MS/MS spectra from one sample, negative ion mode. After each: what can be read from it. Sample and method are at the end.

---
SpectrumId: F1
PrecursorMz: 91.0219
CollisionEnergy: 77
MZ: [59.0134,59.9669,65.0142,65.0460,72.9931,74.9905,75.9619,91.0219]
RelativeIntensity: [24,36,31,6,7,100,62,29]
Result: No confident formula. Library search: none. The spectrum may be mixed. Retention time: 28.9 min.

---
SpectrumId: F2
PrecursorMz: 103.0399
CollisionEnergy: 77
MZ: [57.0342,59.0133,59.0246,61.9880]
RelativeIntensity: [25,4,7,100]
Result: Composition C4H7O3-; not identified further. Some main peaks are unassigned, so the spectrum may be mixed. Retention time: 28.8 min.

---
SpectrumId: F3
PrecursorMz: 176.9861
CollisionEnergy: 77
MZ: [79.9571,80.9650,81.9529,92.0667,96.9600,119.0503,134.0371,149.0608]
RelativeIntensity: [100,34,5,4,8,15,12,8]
label: [null,"HO3S-",null,null,"HO4S-",null,null,null]
Result: Likely formula C5H6O5S ([M-H]-, ion C5H5O5S-). Confidence 0.72. Retention time: 28.4 min.

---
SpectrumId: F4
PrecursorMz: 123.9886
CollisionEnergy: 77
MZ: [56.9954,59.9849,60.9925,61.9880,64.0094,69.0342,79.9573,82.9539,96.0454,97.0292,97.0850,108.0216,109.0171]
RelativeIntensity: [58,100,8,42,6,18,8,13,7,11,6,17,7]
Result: No confident formula. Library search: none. The spectrum may be mixed. Retention time: 28.1 min.

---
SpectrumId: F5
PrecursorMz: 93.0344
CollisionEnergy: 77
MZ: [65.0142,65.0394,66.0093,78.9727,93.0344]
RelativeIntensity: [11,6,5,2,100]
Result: Likely formula C6H6O ([M-H]-, ion C6H5O-). Retention time: 28.8 min.

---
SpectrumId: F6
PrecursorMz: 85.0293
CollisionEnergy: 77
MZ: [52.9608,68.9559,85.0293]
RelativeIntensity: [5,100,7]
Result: Likely formula C4H6O2 ([M-H]-, ion C4H5O2-). The spectrum may be mixed. Retention time: 28.3 min.

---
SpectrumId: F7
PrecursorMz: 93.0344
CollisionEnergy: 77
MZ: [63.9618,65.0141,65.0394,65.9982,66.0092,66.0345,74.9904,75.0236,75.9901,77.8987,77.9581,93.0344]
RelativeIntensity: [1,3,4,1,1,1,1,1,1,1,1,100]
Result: Composition C6H5O-; not identified further. Retention time: 28.4 min.

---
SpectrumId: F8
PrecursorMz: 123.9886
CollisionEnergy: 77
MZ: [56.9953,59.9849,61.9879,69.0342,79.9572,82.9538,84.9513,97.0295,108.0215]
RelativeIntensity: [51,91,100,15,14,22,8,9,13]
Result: No confident formula. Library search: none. The spectrum may be mixed. Retention time: 28.5 min.

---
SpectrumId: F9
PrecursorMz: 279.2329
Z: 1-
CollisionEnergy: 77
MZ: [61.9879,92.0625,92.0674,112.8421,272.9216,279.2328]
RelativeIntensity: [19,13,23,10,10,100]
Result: Ion formula probably C18H31O2-. Retention time: 28.7 min.

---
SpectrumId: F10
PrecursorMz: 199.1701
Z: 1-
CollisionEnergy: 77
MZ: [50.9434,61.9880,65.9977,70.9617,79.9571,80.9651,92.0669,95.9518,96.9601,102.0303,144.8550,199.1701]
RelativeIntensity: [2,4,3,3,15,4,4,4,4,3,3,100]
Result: Ion formula probably C12H23O2-. Retention time: 28.4 min.

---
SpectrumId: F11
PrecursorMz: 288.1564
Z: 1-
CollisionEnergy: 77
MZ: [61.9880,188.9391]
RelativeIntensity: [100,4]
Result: Formula candidates: C12H22N3O5- (score 0.58, explains 45%). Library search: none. Retention time: 28.3 min.

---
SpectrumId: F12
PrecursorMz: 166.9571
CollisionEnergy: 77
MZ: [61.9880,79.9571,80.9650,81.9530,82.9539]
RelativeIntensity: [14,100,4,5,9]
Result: Reads as inorganic or metal-containing ion. Confidence 0.80. Retention time: 28.6 min.

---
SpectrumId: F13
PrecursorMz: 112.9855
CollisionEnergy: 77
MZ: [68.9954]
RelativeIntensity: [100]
label: ["CF3-"]
Result: [M-H]- of C2HF3O2; best candidate, uncertain: Trifluoroacetic acid, O=C(O)C(F)(F)F. Class: Carboxylic acids and derivatives. Confidence 0.51. Retention time: 28.8 min.
Structure candidates for C2HF3O2 [M-H]-, most likely first: Trifluoroacetic acid, O=C(O)C(F)(F)F: 0.51; 2,2-difluoro-2-hydroxyacetyl fluoride, O=C(F)C(O)(F)F: 0.10; 3,3,4-trifluorodioxetane, FC1OOC1(F)F: 0.04; other: 0.35

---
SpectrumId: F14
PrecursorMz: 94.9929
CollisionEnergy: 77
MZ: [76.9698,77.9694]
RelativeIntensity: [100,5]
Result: Reads as inorganic or metal-containing ion. Confidence 0.80. The spectrum may be mixed. Retention time: 28.8 min.

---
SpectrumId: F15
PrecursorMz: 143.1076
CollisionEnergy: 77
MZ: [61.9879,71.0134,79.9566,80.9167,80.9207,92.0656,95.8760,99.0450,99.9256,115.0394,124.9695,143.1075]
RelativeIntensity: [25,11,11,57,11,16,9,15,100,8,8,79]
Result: Composition C8H15O2-; not identified further. Some main peaks are unassigned, so the spectrum may be mixed. Retention time: 29.0 min.

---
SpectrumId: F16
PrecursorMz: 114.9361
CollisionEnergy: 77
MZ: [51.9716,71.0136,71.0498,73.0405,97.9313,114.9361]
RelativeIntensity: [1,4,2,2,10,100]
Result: No confident formula. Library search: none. Retention time: 28.6 min.

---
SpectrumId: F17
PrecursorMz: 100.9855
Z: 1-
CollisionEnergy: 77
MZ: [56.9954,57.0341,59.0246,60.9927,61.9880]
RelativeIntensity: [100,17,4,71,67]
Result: Mass differences fit CO2 to 56.9954. No confident formula. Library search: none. Retention time: 28.7 min.

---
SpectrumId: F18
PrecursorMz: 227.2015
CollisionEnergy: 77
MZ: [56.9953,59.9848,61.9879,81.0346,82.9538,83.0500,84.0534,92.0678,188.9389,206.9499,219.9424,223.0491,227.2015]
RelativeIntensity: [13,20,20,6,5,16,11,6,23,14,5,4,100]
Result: Ion formula probably C14H27O2-. Retention time: 29.0 min.

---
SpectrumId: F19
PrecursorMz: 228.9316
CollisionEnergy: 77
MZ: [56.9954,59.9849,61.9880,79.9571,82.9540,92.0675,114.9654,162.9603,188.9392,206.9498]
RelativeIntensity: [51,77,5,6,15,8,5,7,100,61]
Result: Reads as inorganic or metal-containing ion. Confidence 0.80. Retention time: 28.8 min.

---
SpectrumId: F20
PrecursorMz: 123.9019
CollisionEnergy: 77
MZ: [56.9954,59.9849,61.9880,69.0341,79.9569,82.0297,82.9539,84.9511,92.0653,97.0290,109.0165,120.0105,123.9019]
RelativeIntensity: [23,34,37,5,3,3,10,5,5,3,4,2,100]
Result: No confident formula. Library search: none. The spectrum may be mixed. Retention time: 28.7 min.

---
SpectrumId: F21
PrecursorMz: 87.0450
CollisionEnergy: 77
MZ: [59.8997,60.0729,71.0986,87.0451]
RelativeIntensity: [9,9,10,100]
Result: Ion formula probably C4H7O2-. Retention time: 28.8 min.

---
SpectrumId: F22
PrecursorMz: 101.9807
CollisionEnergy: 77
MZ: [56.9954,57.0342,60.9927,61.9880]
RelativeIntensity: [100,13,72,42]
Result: Likely salt cluster ion: HNO4Na-. Confidence 0.96. Retention time: 28.3 min.

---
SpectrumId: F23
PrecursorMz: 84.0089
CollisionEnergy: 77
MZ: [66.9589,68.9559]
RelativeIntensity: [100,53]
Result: Ion formula probably C3H2NO2-. Retention time: 28.5 min.

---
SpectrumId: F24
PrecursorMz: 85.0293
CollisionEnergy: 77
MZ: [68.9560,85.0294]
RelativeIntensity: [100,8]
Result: Likely formula C4H6O2 ([M-H]-, ion C4H5O2-). The spectrum may be mixed. Retention time: 28.7 min.

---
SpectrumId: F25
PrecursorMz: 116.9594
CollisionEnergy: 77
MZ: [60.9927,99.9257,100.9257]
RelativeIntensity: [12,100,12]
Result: Reads as inorganic or metal-containing ion. Confidence 0.80. The spectrum may be mixed. Retention time: 28.6 min.

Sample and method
Source given for the study: Mus musculus
MS platform: Thermo Q Exactive Orbitrap
Sample: chromatography: HILIC; Merck SeQuant ZIC-pHILIC (150 x 2.1mm,5um); material: Feces
Data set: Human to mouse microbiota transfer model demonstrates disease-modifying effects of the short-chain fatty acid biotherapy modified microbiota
